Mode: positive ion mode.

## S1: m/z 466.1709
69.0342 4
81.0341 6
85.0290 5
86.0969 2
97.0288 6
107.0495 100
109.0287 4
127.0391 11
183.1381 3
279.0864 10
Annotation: [M+NH4]+ of C22H24O10; a weak lead is O=C(Cc1ccc(O)cc1)OC1C(O)C(O)C(O)C(O)C1OC(=O)Cc1ccc(O)cc1 or something close to it. Class: Organooxygen compounds. Collision energy 27.5.
Peak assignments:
- 279.0864 = C14H15O6+
- 127.0391 = C6H7O3+
- 107.0495 = C7H7O+
- 97.0288 = C5H5O2+
- 85.0290 = C4H5O2+
- 81.0341 = C5H5O+
- 69.0342 = C4H5O+

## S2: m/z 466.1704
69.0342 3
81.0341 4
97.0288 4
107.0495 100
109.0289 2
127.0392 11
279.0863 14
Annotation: [M+NH4]+ of C22H24O10; a weak lead is O=C(Cc1ccc(O)cc1)OC1C(O)C(O)C(O)C(O)C1OC(=O)Cc1ccc(O)cc1 or something close to it. Class: Organooxygen compounds. Collision energy 27.5.
Peak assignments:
- 279.0863 = C14H15O6+
- 127.0392 = C6H7O3+
- 107.0495 = C7H7O+
- 97.0288 = C5H5O2+
- 81.0341 = C5H5O+

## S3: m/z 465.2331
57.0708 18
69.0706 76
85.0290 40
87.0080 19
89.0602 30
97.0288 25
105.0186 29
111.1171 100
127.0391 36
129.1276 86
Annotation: Ion C21H37O11+, likely [M+H]+ of C21H36O11; structure open. Collision energy 27.5.
Peak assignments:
- 129.1276 = C8H17O+
- 127.0391 = C6H7O3+
- 111.1171 = C8H15+
- 105.0186 = C3H5O4+
- 97.0288 = C5H5O2+
- 89.0602 = C4H9O2+
- 87.0080 = C3H3O3+
- 85.0290 = C4H5O2+
- 69.0706 = C5H9+
- 57.0708 = C4H9+

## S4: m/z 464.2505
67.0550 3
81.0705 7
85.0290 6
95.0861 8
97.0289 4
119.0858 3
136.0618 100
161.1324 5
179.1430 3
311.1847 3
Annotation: Tentative formulas, best first: C22H34N5O6+ 0.14. By mass alone: 136.0618 C5H6N5+, 95.0861 C7H11+, 85.0290 C4H5O2+, 81.0705 C6H9+. Commonly read as 136.0618 (protonated adenine), though other structures fit. Collision energy 27.5.

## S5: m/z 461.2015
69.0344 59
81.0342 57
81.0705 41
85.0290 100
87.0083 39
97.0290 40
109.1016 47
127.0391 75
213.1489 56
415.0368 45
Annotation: By mass alone: 127.0391 C6H7O3+, 109.1016 C8H13+, 97.0290 C5H5O2+, 87.0083 C3H3O3+, 85.0290 C4H5O2+, 81.0705 C6H9+, 81.0342 C5H5O+. Collision energy 27.5.

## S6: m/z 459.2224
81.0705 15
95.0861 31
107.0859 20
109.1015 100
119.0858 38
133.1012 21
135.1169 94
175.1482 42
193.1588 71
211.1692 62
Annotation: [M+H]+ of C22H34O10; a weak lead is CC1=CC(=O)CC(C)(C)C1CCC(C)OC1OC(COC(=O)CC(=O)O)C(O)C(O)C1O or something close to it. Class: Fatty Acyls. Collision energy 27.5.
Peak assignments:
- 211.1692 = C13H23O2+
- 193.1588 = C13H21O+
- 175.1482 = C13H19+
- 135.1169 = C10H15+
- 133.1012 = C10H13+
- 119.0858 = C9H11+
- 109.1015 = C8H13+
- 107.0859 = C8H11+
- 95.0861 = C7H11+
- 81.0705 = C6H9+
Chance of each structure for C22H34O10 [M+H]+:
- CC1=CC(=O)CC(C)(C)C1CCC(C)OC1OC(COC(=O)CC(=O)O)C(O)C(O)C1O: 0.69
- not listed: 0.31

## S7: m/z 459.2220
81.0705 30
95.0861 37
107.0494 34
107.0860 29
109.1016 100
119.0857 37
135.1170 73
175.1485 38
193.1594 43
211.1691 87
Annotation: [M+H]+ of C22H34O10; a weak lead is CC1=CC(=O)CC(C)(C)C1CCC(C)OC1OC(COC(=O)CC(=O)O)C(O)C(O)C1O or something close to it. Class: Fatty Acyls. Collision energy 27.5.
Peak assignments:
- 211.1691 = C13H23O2+
- 193.1594 = C13H21O+
- 175.1485 = C13H19+
- 135.1170 = C10H15+
- 119.0857 = C9H11+
- 109.1016 = C8H13+
- 107.0860 = C8H11+
- 107.0494 = C7H7O+
- 95.0861 = C7H11+
- 81.0705 = C6H9+
Chance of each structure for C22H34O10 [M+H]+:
- CC1=CC(=O)CC(C)(C)C1CCC(C)OC1OC(COC(=O)CC(=O)O)C(O)C(O)C1O: 0.66
- not listed: 0.34

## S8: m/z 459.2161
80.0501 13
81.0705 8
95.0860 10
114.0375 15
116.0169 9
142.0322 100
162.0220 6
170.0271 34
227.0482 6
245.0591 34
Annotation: Tentative composition C21H35N2O7S+. Collision energy 27.5.
Peak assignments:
- 245.0591 = C9H13N2O4S+
- 227.0482 = C9H11N2O3S+
- 170.0271 = C7H8NO2S+
- 162.0220 = C5H8NO3S+
- 142.0322 = C6H8NOS+
- 116.0169 = C4H6NOS+
- 114.0375 = C5H8NS+
- 95.0860 = C7H11+
- 81.0705 = C6H9+
- 80.0501 = C5H6N+

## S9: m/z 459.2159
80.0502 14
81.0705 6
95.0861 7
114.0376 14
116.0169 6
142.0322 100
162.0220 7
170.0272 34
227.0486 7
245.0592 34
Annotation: Tentative composition C21H35N2O7S+. Collision energy 27.5.
Peak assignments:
- 245.0592 = C9H13N2O4S+
- 227.0486 = C9H11N2O3S+
- 170.0272 = C7H8NO2S+
- 162.0220 = C5H8NO3S+
- 142.0322 = C6H8NOS+
- 116.0169 = C4H6NOS+
- 114.0376 = C5H8NS+
- 95.0861 = C7H11+
- 81.0705 = C6H9+
- 80.0502 = C5H6N+

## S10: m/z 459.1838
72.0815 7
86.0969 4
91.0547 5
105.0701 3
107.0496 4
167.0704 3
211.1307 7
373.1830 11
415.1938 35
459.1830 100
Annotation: By mass alone: 107.0496 C7H7O+, 105.0701 C8H9+, 91.0547 C7H7+, 86.0969 C5H12N+. Collision energy 27.5.

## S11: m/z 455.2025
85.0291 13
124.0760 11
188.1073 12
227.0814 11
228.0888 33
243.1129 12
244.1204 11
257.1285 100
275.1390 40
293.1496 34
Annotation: Mass differences fit C6H10O5 to 293.1496, C6H12O6 to 275.1390. By mass alone: 124.0760 C7H10NO+. Collision energy 27.5.

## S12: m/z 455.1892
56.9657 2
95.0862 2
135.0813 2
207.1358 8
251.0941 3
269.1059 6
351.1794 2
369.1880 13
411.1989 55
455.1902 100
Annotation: Ion C20H32NaO10+, likely [M+Na]+ of C20H32O10; structure open. Collision energy 27.5.
Peak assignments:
- 455.1902 = precursor
- 411.1989 = C19H32NaO8+ (CO2 lost)
- 207.1358 = C11H20NaO2+

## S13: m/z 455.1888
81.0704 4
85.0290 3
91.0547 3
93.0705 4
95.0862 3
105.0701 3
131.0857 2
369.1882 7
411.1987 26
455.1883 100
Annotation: Tentative formulas, best first: C20H32NaO10+ 0.70. The first would be C20H32O10 as [M+Na]+. Assuming C20H32NaO10+: assigned ions: 411.1987 C19H32NaO8+, 369.1882 C17H30NaO7+, 131.0857 C10H11+, 105.0701 C8H9+, 95.0862 C7H11+, 93.0705 C7H9+, 91.0547 C7H7+, 85.0290 C4H5O2+, 81.0704 C6H9+. Mass differences fit C3H2O3 to 369.1882. Collision energy 27.5.

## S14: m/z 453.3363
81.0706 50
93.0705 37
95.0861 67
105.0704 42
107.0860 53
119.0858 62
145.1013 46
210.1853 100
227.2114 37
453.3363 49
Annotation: Composition C30H45O3+; not identified further. Class: Prenol lipids. Collision energy 27.5.
Peak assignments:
- 453.3363 = precursor
- 145.1013 = C11H13+
- 119.0858 = C9H11+
- 107.0860 = C8H11+
- 105.0704 = C8H9+
- 95.0861 = C7H11+
- 93.0705 = C7H9+
- 81.0706 = C6H9+

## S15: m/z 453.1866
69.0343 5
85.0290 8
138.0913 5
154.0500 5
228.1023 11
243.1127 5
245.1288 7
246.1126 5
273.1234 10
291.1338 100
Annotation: Tentative composition C21H29N2O9+. Collision energy 27.5.
Peak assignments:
- 291.1338 = C15H19N2O4+
- 273.1234 = C15H17N2O3+
- 246.1126 = C14H16NO3+
- 245.1288 = C14H17N2O2+
- 243.1127 = C14H15N2O2+
- 228.1023 = C14H14NO2+
- 154.0500 = C7H8NO3+
- 138.0913 = C8H12NO+
- 85.0290 = C4H5O2+
- 69.0343 = C4H5O+

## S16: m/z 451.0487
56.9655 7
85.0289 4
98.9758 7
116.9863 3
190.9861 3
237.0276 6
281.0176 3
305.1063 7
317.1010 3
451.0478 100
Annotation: By mass alone: 85.0289 C4H5O2+. Collision energy 27.5.

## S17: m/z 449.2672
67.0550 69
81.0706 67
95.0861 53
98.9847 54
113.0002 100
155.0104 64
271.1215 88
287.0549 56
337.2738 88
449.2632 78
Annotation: By mass alone: 95.0861 C7H11+. Collision energy 27.5.

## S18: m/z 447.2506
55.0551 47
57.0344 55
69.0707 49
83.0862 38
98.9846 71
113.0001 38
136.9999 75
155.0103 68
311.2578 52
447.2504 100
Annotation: Tentatively the lipid LPG 16:1 (C22H43O9P, [M+H-2H2O]+). Collision energy 27.5.
Peak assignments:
- 447.2504 = precursor
- 311.2578 = C19H35O3+
- 155.0103 = C3H8O5P+
- 136.9999 = C3H6O4P+
- 113.0001 = CH6O4P+
- 98.9846 = H4O4P+
- 83.0862 = C6H11+
- 69.0707 = C5H9+
- 57.0344 = C3H5O+
- 55.0551 = C4H7+

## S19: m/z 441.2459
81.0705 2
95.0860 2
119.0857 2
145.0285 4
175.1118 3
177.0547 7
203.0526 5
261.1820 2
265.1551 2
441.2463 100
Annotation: Mass differences fit C6H12O6 to 261.1820. By mass alone: 119.0857 C9H11+, 95.0860 C7H11+, 81.0705 C6H9+. Collision energy 27.5.

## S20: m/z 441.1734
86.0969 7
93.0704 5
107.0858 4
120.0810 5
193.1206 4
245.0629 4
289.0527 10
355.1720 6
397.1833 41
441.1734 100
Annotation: By mass alone: 120.0810 C8H10N+, 107.0858 C8H11+, 93.0704 C7H9+, 86.0969 C5H12N+. Commonly read as 86.0969 (leucine or isoleucine immonium), though other structures fit. Collision energy 27.5.

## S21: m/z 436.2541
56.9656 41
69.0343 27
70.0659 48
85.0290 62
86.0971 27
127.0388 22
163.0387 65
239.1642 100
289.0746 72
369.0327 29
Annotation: Tentative composition C20H38NO9+. Collision energy 27.5.
Peak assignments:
- 239.1642 = C14H23O3+
- 163.0387 = C9H7O3+
- 127.0388 = C6H7O3+
- 85.0290 = C4H5O2+
- 69.0343 = C4H5O+

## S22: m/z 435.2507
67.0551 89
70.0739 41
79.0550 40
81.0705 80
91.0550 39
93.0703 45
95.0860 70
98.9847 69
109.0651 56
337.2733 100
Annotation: By mass alone: 109.0651 C7H9O+, 95.0860 C7H11+, 93.0703 C7H9+, 81.0705 C6H9+. Collision energy 27.5.

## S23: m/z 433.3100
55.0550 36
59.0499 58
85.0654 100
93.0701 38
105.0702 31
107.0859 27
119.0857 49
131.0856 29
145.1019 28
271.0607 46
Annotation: Tentative composition C30H41O2+. Collision energy 27.5.
Peak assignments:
- 145.1019 = C11H13+
- 131.0856 = C10H11+
- 119.0857 = C9H11+
- 107.0859 = C8H11+
- 105.0702 = C8H9+
- 93.0701 = C7H9+
- 85.0654 = C5H9O+
- 59.0499 = C3H7O+
- 55.0550 = C4H7+
Chance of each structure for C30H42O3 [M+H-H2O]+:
- CC(C=CC=C(C)C=CC1=C(C)CC(O)CC1(C)C)=CC=CC=C(C)C=CC(=O)C(C)(C)O: 0.06
- CC(C=CC=C(C)C=CC12OC1(C)CC(O)CC2(C)C)=CC=CC=C(C)C=CC=C(C)CO (in silico): 0.05
- not listed: 0.89

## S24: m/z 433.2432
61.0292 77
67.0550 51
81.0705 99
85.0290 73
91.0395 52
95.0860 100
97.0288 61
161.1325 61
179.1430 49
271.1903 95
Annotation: Tentative composition C21H37O9+. Collision energy 27.5.
Peak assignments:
- 271.1903 = C15H27O4+
- 179.1430 = C12H19O+
- 161.1325 = C12H17+
- 97.0288 = C5H5O2+
- 95.0860 = C7H11+
- 91.0395 = C3H7O3+
- 85.0290 = C4H5O2+
- 81.0705 = C6H9+
- 67.0550 = C5H7+
- 61.0292 = C2H5O2+

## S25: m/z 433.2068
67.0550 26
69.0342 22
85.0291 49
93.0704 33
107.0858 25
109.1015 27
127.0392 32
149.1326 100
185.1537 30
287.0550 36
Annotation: Mass differences fit C12H20O10 to 109.1015. By mass alone: 149.1326 C11H17+, 127.0392 C6H7O3+, 109.1015 C8H13+, 107.0858 C8H11+, 93.0704 C7H9+, 85.0291 C4H5O2+. Collision energy 27.5.

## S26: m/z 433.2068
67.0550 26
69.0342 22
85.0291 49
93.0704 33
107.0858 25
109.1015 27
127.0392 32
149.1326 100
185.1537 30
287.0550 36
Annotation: Mass differences fit C12H20O10 to 109.1015. By mass alone: 149.1326 C11H17+, 127.0392 C6H7O3+, 109.1015 C8H13+, 107.0858 C8H11+, 93.0704 C7H9+, 85.0291 C4H5O2+. Collision energy 27.5.

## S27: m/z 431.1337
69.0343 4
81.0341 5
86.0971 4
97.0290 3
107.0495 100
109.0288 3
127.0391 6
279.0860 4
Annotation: Ion C22H23O9+, likely [M+H-H2O]+ of C22H24O10; structure open. Class: Organooxygen compounds. Collision energy 27.5.
Peak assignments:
- 127.0391 = C6H7O3+
- 107.0495 = C7H7O+
- 81.0341 = C5H5O+
Chance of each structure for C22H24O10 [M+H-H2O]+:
- O=C(Cc1ccc(O)cc1)OC1C(O)C(O)C(OC(=O)Cc2ccc(O)cc2)C(O)C1O: 0.08
- O=C(Cc1ccc(O)cc1)OC1C(O)C(O)C(O)C(O)C1OC(=O)Cc1ccc(O)cc1: 0.04
- not listed: 0.88

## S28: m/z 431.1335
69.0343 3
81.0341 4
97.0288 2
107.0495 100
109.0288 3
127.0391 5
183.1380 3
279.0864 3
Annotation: Ion C22H23O9+, likely [M+H-H2O]+ of C22H24O10; structure open. Class: Organooxygen compounds. Collision energy 27.5.
Peak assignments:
- 127.0391 = C6H7O3+
- 107.0495 = C7H7O+
- 81.0341 = C5H5O+
Chance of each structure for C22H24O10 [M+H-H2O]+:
- O=C(Cc1ccc(O)cc1)OC1C(O)C(O)C(OC(=O)Cc2ccc(O)cc2)C(O)C1O: 0.08
- O=C(Cc1ccc(O)cc1)OC1C(O)C(O)C(O)C(O)C1OC(=O)Cc1ccc(O)cc1: 0.04
- not listed: 0.88

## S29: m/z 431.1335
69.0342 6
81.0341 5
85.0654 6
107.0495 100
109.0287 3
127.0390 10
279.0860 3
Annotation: Ion C22H23O9+, likely [M+H-H2O]+ of C22H24O10; structure open. Class: Organooxygen compounds. Collision energy 27.5.
Peak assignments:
- 127.0390 = C6H7O3+
- 107.0495 = C7H7O+
- 85.0654 = C5H9O+
- 81.0341 = C5H5O+
- 69.0342 = C4H5O+
Chance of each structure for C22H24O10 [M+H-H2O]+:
- O=C(Cc1ccc(O)cc1)OC1C(O)C(O)C(OC(=O)Cc2ccc(O)cc2)C(O)C1O: 0.08
- O=C(Cc1ccc(O)cc1)OC1C(O)C(O)C(O)C(O)C1OC(=O)Cc1ccc(O)cc1: 0.04
- not listed: 0.88

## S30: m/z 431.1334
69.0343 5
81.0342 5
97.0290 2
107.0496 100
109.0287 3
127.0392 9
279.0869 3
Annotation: Ion C22H23O9+, likely [M+H-H2O]+ of C22H24O10; structure open. Class: Organooxygen compounds. Collision energy 27.5.
Peak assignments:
- 127.0392 = C6H7O3+
- 107.0496 = C7H7O+
- 81.0342 = C5H5O+
- 69.0343 = C4H5O+
Chance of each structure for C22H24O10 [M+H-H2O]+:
- O=C(Cc1ccc(O)cc1)OC1C(O)C(O)C(OC(=O)Cc2ccc(O)cc2)C(O)C1O: 0.08
- O=C(Cc1ccc(O)cc1)OC1C(O)C(O)C(O)C(O)C1OC(=O)Cc1ccc(O)cc1: 0.04
- not listed: 0.88

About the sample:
Organism listed for the study: Taraxacum mongolicum
MS platform: Q Exactive
Dataset: Reference metabolome of Taraxacum mongolicum, several tissues, redundant spectra removed
